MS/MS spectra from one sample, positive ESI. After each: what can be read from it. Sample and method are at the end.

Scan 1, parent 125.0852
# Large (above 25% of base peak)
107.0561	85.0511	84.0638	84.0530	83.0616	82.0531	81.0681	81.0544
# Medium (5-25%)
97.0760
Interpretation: Fragments with one fitting formula: 83.0616 C4H7N2+. tR 7.1 min.

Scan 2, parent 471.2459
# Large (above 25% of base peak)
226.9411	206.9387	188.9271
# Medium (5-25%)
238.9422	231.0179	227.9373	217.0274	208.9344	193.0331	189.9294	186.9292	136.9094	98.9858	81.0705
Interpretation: Fragments with one fitting formula: 81.0705 C6H9+. tR 9.0 min.

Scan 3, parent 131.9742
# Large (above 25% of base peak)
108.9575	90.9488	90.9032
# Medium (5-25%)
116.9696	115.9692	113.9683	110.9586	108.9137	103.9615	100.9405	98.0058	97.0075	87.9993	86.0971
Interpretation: Likely inorganic or metal-containing ion. tR 9.0 min.

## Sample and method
MS platform: maXis
Run type: blank
Data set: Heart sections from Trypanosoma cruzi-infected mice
